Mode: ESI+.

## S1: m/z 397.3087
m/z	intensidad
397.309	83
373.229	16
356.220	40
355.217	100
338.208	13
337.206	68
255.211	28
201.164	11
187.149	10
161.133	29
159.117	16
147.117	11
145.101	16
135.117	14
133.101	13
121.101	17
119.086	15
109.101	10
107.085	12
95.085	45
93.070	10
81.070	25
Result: Best ion formula, uncertain: C27H41O2+. Confidence 0.79. It comes off at 307 s.
Annotated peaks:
  81.070 C6H9+
  93.070 C7H9+
  95.085 C7H11+
  107.085 C8H11+
  109.101 C8H13+
  119.086 C9H11+
  121.101 C9H13+
  133.101 C10H13+
  135.117 C10H15+
  145.101 C11H13+
  147.117 C11H15+
  159.117 C12H15+
  161.133 C12H17+
  187.149 C14H19+
  201.164 C15H21+
  255.211 C19H27+
  397.309 C27H41O2+ precursor

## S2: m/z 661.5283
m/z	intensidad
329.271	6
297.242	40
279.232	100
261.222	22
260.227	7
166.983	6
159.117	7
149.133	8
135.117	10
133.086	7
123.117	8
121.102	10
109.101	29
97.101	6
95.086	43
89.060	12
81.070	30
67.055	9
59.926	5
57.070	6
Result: Ranked ion formulas (unconfirmed): C36H74N2O6P+ 0.54. The first would be C36H73N2O6P as [M+H]+. Assuming C36H74N2O6P+: peaks explained: 297.242 C18H33O3+, 279.232 C18H31O2+, 261.222 C18H29O+, 159.117 C12H15+, 149.133 C11H17+, 135.117 C10H15+, 123.117 C9H15+, 121.102 C9H13+, 109.101 C8H13+, 97.101 C7H13+, 95.086 C7H11+, 81.070 C6H9+, 67.055 C5H7+, 57.070 C4H9+. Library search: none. It comes off at 379 s.

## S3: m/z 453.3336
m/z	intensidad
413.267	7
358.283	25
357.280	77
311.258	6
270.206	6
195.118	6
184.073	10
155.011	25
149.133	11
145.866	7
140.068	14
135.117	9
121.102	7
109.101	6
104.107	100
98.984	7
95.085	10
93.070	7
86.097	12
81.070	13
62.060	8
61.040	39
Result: Low-mass fragments fit 149.133 C11H17+, 135.117 C10H15+, 121.102 C9H13+, 109.101 C8H13+, 104.107 C5H14NO+, 95.085 C7H11+, 93.070 C7H9+, 86.097 C5H12N+, 81.070 C6H9+, 62.060 C2H8NO+. Often a marker: 104.107 (choline); isomers are possible. Ranked ion formulas (unconfirmed): C25H45N2O5+ 0.09. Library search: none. It comes off at 346 s.

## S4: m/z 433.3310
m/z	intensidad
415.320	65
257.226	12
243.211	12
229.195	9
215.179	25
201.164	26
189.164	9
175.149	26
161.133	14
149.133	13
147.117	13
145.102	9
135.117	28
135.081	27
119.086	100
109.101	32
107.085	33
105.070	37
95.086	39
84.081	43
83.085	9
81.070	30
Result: Losses from the precursor: H2O to 415.320. Low-mass fragments fit 161.133 C12H17+, 149.133 C11H17+, 147.117 C11H15+, 145.102 C11H13+, 135.117 C10H15+, 135.081 C9H11O+, 119.086 C9H11+, 109.101 C8H13+, 107.085 C8H11+, 105.070 C8H9+, 95.086 C7H11+, 84.081 C5H10N+, 83.085 C6H11+, 81.070 C6H9+. Often a marker: 84.081 (lysine or pipecolate immonium); isomers are possible. No confident formula. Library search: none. It comes off at 339 s.

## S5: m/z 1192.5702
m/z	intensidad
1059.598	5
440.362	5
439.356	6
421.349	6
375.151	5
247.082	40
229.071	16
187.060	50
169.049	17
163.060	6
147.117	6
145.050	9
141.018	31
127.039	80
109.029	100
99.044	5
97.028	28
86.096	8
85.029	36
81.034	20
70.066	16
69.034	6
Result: Low-mass fragments fit 147.117 C11H15+, 127.039 C6H7O3+, 109.029 C6H5O2+, 99.044 C5H7O2+, 97.028 C5H5O2+, 86.096 C5H12N+, 85.029 C4H5O2+, 81.034 C5H5O+, 70.066 C4H8N+, 69.034 C4H5O+. Often a marker: 70.066 (proline immonium); isomers are possible. No confident formula. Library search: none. It comes off at 245 s.

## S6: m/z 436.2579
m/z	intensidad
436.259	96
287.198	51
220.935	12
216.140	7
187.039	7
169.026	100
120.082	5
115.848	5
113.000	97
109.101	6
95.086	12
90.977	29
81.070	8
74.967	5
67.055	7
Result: Low-mass fragments fit 120.082 C8H10N+, 109.101 C8H13+, 95.086 C7H11+, 81.070 C6H9+, 67.055 C5H7+. No confident formula. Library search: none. It comes off at 465 s.

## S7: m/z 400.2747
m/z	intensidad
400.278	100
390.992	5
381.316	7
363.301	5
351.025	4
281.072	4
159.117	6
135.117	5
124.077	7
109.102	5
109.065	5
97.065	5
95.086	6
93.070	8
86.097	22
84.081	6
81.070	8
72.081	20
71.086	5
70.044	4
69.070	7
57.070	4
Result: Low-mass fragments fit 159.117 C12H15+, 135.117 C10H15+, 109.102 C8H13+, 109.065 C7H9O+, 97.065 C6H9O+, 95.086 C7H11+, 93.070 C7H9+, 86.097 C5H12N+, 84.081 C5H10N+, 81.070 C6H9+, 72.081 C4H10N+, 71.086 C5H11+, 69.070 C5H9+, 57.070 C4H9+. Often a marker: 86.097 (leucine or isoleucine immonium), 84.081 (lysine or pipecolate immonium); isomers are possible. No confident formula. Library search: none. It comes off at 245 s.

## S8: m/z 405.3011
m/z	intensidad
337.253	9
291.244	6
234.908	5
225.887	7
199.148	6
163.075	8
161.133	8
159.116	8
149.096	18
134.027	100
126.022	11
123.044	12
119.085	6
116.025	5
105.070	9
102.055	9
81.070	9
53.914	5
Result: The ion is C25H41O4+. This scan alone may not settle the call. Some main peaks are unassigned, so the spectrum may be mixed. It comes off at 375 s.

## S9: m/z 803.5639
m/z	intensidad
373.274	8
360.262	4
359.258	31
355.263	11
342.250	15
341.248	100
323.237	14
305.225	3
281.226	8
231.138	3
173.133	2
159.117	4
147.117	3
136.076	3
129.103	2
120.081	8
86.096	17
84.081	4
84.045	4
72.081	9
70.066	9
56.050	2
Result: Low-mass fragments fit 120.081 C8H10N+, 86.096 C5H12N+, 72.081 C4H10N+, 70.066 C4H8N+. Often a marker: 86.096 (leucine or isoleucine immonium); isomers are possible. No confident formula. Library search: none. It comes off at 274 s.

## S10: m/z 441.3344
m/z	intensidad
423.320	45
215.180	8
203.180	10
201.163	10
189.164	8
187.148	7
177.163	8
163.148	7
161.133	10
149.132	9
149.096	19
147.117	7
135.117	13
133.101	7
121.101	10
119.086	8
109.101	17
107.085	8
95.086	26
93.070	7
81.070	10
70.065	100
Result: Low-mass fragments fit 163.148 C12H19+, 161.133 C12H17+, 149.132 C11H17+, 149.096 C10H13O+, 147.117 C11H15+, 135.117 C10H15+, 133.101 C10H13+, 121.101 C9H13+, 119.086 C9H11+, 109.101 C8H13+, 107.085 C8H11+, 95.086 C7H11+, 93.070 C7H9+, 81.070 C6H9+, 70.065 C4H8N+. Often a marker: 70.065 (proline immonium); isomers are possible. No confident formula. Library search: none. It comes off at 308 s.

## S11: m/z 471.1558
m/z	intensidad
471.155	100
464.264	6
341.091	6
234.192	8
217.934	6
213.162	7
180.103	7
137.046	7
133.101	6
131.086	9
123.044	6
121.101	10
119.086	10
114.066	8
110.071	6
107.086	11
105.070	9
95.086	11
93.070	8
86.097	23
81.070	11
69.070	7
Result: Low-mass fragments fit 137.046 C5H5N4O+, 133.101 C10H13+, 131.086 C10H11+, 121.101 C9H13+, 119.086 C9H11+, 114.066 C4H8N3O+, 110.071 C5H8N3+, 107.086 C8H11+, 105.070 C8H9+, 95.086 C7H11+, 93.070 C7H9+, 86.097 C5H12N+, 81.070 C6H9+, 69.070 C5H9+. Often a marker: 110.071 (histidine immonium), 86.097 (leucine or isoleucine immonium); isomers are possible. No confident formula. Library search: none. It comes off at 244 s.

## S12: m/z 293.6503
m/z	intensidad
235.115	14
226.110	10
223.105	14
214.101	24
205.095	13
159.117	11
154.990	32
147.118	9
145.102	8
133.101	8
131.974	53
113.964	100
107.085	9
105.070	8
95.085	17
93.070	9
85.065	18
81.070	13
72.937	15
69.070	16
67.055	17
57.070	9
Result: Low-mass fragments fit 93.070 C7H9+, 85.065 C5H9O+, 81.070 C6H9+, 69.070 C5H9+, 67.055 C5H7+, 57.070 C4H9+. No confident formula. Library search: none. It comes off at 280 s.
